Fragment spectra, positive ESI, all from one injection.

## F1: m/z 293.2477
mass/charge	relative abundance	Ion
67.0550	48	C5H7+
69.0706	5	C5H9+
79.0548	6	C6H7+
80.9484	28
81.0705	100	C6H9+
91.0547	8	C7H7+
92.0197	6
93.0705	8	C7H9+
95.0861	86	C7H11+
109.1015	27	C8H13+
121.1018	6	C9H13+
123.1168	24	C9H15+
135.1170	8	C10H15+
137.1327	9	C10H17+
155.1784	5
159.1171	6	C12H15+
243.2108	5	C18H27+
293.2483	25	precursor
ID: Likely the lipid FA 18:3 methyl ester (C19H32O2, [M+H]+). Retention time: 9.5 min.

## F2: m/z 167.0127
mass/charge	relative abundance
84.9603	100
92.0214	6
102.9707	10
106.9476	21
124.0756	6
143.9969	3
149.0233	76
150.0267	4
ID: Likely inorganic or metal-containing ion. Retention time: 10.1 min.

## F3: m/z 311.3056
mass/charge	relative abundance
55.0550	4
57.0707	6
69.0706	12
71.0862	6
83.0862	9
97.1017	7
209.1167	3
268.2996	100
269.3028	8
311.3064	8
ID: Composition C19H39N2O+; not identified further. Retention time: 8.2 min.

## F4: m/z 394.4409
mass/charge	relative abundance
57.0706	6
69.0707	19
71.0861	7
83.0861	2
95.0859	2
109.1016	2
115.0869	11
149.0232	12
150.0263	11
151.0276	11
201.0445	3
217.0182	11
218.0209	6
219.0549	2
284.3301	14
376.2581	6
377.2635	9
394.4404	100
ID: Low-mass fragments fit 115.0869 C5H11N2O+, 109.1016 C8H13+, 95.0859 C7H11+, 83.0861 C6H11+, 71.0861 C5H11+, 57.0706 C4H9+. Retention time: 7.1 min.

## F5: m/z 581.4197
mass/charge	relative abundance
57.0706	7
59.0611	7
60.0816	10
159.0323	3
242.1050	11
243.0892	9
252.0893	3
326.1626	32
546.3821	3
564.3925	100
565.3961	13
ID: Low-mass fragments fit 60.0816 C3H10N+, 59.0611 C2H7N2+, 57.0706 C4H9+. Retention time: 7.2 min.

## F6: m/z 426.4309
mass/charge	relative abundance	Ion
57.0707	2
58.0660	63	C3H8N+
69.0703	2
71.0863	2
81.0705	3	C6H9+
83.0861	2
92.0187	4
92.0246	2
109.1013	2
165.0912	2
217.0181	5
233.0121	2
352.3930	36
353.3974	5
426.4298	100	precursor
ID: Tentative composition C27H56NO2+. Retention time: 8.7 min.

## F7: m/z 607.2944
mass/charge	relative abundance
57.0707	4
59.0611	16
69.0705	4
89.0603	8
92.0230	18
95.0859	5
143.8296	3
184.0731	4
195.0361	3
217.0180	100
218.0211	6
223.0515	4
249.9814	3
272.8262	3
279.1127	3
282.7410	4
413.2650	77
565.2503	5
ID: Low-mass fragments fit 89.0603 C4H9O2+, 59.0611 C2H7N2+. Retention time: 6.9 min.

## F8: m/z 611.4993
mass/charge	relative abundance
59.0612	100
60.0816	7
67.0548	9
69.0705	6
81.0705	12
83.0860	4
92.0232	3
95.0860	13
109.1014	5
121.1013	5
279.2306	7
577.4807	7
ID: Low-mass fragments fit 121.1013 C9H13+, 95.0860 C7H11+, 81.0705 C6H9+, 69.0705 C5H9+, 67.0548 C5H7+. Retention time: 7.0 min.

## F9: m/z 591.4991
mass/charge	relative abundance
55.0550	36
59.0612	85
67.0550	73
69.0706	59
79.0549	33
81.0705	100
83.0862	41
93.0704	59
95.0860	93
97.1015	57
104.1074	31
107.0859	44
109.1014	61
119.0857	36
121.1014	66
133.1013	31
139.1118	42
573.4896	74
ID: Precursor loses H2O to 573.4896. Low-mass fragments fit 139.1118 C9H15O+, 133.1013 C10H13+, 121.1014 C9H13+, 119.0857 C9H11+, 109.1014 C8H13+, 107.0859 C8H11+, 104.1074 C5H14NO+, 97.1015 C7H13+, 95.0860 C7H11+, 93.0704 C7H9+, 83.0862 C6H11+, 81.0705 C6H9+, 79.0549 C6H7+, 69.0706 C5H9+, 67.0550 C5H7+, 55.0550 C4H7+. Possible markers: 104.1074 (choline). Retention time: 8.9 min.

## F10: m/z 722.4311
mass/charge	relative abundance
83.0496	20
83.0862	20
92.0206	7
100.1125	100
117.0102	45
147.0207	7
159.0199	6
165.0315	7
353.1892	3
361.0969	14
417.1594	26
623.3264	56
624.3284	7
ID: Low-mass fragments fit 100.1125 C6H14N+, 83.0862 C6H11+, 83.0496 C5H7O+. Retention time: 7.1 min.

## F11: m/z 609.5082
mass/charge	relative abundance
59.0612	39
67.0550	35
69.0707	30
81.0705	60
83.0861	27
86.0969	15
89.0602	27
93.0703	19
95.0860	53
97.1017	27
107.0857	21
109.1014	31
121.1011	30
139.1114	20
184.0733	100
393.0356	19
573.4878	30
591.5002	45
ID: Precursor loses H2O to 591.5002, 2 H2O to 573.4878. Low-mass fragments fit 121.1011 C9H13+, 109.1014 C8H13+, 107.0857 C8H11+, 97.1017 C7H13+, 95.0860 C7H11+, 93.0703 C7H9+, 89.0602 C4H9O2+, 86.0969 C5H12N+, 83.0861 C6H11+, 81.0705 C6H9+, 67.0550 C5H7+. Possible markers: 89.0602 (polyethylene glycol unit). Retention time: 10.0 min.

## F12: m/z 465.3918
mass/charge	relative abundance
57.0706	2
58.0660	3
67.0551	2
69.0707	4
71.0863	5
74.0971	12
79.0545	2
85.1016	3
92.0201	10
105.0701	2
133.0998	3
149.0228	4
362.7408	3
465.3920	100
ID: Low-mass fragments fit 105.0701 C8H9+, 85.1016 C6H13+, 79.0545 C6H7+, 74.0971 C4H12N+, 71.0863 C5H11+, 69.0707 C5H9+, 57.0706 C4H9+. Retention time: 7.3 min.

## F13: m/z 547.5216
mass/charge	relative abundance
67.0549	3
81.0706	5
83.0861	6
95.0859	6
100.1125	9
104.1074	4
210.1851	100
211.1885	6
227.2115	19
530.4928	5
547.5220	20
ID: Low-mass fragments fit 100.1125 C6H14N+, 95.0859 C7H11+, 83.0861 C6H11+, 81.0706 C6H9+. Retention time: 10.1 min.

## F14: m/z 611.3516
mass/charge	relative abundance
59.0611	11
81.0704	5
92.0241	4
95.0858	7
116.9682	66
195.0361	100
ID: Low-mass fragments fit 95.0858 C7H11+, 59.0611 C2H7N2+. Retention time: 8.1 min.

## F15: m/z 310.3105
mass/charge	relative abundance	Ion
57.0707	18	C4H9+
69.0706	37	C5H9+
71.0862	15	C5H11+
81.0705	19	C6H9+
83.0862	39	C6H11+
95.0860	17	C7H11+
97.1017	30	C7H13+
100.0761	12	C5H10NO+
109.1016	16	C8H13+
111.1172	11	C8H15+
114.0915	10	C6H12NO+
121.1013	14	C9H13+
135.1168	13	C10H15+
149.1325	11	C11H17+
268.2995	49
275.2730	17
293.2839	22	C20H37O+
310.3103	100	precursor
ID: Composition C20H40NO+; not identified further. Retention time: 6.8 min.

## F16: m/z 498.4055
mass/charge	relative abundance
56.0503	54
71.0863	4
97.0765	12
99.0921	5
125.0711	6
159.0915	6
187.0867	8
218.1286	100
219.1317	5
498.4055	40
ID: Low-mass fragments fit 125.0711 C6H9N2O+, 99.0921 C5H11N2+, 97.0765 C5H9N2+. Retention time: 7.2 min.

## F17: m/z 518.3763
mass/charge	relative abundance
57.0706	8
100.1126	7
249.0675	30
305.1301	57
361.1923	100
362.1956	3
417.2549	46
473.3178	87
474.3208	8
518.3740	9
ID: Low-mass fragments fit 100.1126 C6H14N+, 57.0706 C4H9+. Retention time: 7.6 min.

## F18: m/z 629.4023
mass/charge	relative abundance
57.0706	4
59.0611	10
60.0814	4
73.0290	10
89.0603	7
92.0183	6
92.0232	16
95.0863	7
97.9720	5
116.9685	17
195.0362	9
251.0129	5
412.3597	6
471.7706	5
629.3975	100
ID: Low-mass fragments fit 95.0863 C7H11+, 89.0603 C4H9O2+, 73.0290 C3H5O2+, 60.0814 C3H10N+, 59.0611 C2H7N2+, 57.0706 C4H9+. Possible markers: 89.0603 (polyethylene glycol unit). Retention time: 9.6 min.

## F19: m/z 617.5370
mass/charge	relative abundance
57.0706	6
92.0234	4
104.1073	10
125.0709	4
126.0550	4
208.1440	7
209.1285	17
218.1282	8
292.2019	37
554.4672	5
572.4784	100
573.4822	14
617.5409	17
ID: Low-mass fragments fit 104.1073 C5H14NO+, 57.0706 C4H9+. Retention time: 9.8 min.

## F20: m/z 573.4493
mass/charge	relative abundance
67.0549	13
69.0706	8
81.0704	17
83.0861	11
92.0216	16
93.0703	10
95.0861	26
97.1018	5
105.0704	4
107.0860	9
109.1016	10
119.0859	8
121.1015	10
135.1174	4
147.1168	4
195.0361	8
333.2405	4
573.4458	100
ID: Low-mass fragments fit 147.1168 C11H15+, 135.1174 C10H15+, 121.1015 C9H13+, 119.0859 C9H11+, 109.1016 C8H13+, 107.0860 C8H11+, 105.0704 C8H9+, 97.1018 C7H13+, 95.0861 C7H11+, 93.0703 C7H9+, 83.0861 C6H11+, 81.0704 C6H9+, 69.0706 C5H9+, 67.0549 C5H7+. Candidate ion formulas, none certain: C31H61N2O7+ 0.12. Retention time: 8.9 min.

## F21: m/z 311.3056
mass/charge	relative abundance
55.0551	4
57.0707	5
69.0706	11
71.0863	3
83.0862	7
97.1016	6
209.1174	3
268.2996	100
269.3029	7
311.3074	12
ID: Composition C19H39N2O+; not identified further. Retention time: 7.5 min.

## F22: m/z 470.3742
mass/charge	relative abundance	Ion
56.0503	19	C3H6N+
57.0708	15	C4H9+
69.0706	7	C5H9+
71.0862	15	C5H11+
81.0704	12	C6H9+
83.0611	22	C4H7N2+
83.0865	7	C6H11+
85.1018	12	C6H13+
95.0860	12	C7H11+
97.1018	6	C7H13+
99.0445	21	C5H7O2+
109.1014	8	C8H13+
159.0914	14	C10H11N2+
187.0868	9	C11H11N2O+
204.1131	90	C11H14N3O+
452.3634	66	C29H46N3O+
453.3678	6
470.3748	100	precursor
ID: Likely N-(1,5-dimethyl-3-oxo-2-phenylpyrazol-4-yl)octadecanamide, CCCCCCCCCCCCCCCCCC(=O)Nc1c(C)n(C)n(-c2ccccc2)c1=O or a close isomer (C29H47N3O2, [M+H]+). Likely class: Azoles. Retention time: 6.7 min.
Candidates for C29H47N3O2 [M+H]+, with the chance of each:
- 74% N-(1,5-dimethyl-3-oxo-2-phenylpyrazol-4-yl)octadecanamide, CCCCCCCCCCCCCCCCCC(=O)Nc1c(C)n(C)n(-c2ccccc2)c1=O
- 26% other

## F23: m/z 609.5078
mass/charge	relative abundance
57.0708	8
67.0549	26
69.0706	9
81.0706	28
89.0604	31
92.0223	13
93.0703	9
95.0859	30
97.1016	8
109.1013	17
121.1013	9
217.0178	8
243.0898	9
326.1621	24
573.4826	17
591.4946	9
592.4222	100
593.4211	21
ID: Tentative composition C37H69O6+. Some main peaks are unassigned, so the spectrum may be mixed. Retention time: 9.2 min.

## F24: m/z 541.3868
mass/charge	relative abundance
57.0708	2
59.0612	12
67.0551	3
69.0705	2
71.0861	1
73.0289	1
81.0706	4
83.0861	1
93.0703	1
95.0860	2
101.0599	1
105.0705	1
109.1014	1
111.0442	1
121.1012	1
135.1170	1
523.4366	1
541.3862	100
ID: Low-mass fragments fit 135.1170 C10H15+, 121.1012 C9H13+, 111.0442 C6H7O2+, 109.1014 C8H13+, 105.0705 C8H9+, 101.0599 C5H9O2+, 95.0860 C7H11+, 93.0703 C7H9+, 83.0861 C6H11+, 81.0706 C6H9+, 73.0289 C3H5O2+, 71.0861 C5H11+, 69.0705 C5H9+. Retention time: 6.8 min.

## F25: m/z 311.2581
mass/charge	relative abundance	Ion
67.0550	66	C5H7+
69.0707	41	C5H9+
79.0549	24	C6H7+
81.0705	75	C6H9+
83.0862	22	C6H11+
93.0705	25	C7H9+
95.0859	71	C7H11+
97.1017	42	C7H13+
107.0860	27	C8H11+
109.1014	44	C8H13+
121.1017	14	C9H13+
125.0964	30	C8H13O+
135.1172	14	C10H15+
209.1170	75
237.1115	52
261.2214	30	C18H29O+
279.2314	100
311.2580	40	precursor
ID: Composition C19H35O3+; not identified further. Retention time: 8.8 min.

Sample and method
Species: Homo sapiens
Instrument: Q-Exactive MS
Study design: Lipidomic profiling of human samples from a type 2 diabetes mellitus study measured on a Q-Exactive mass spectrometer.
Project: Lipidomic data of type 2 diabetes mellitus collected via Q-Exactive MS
Keywords: metabolomics
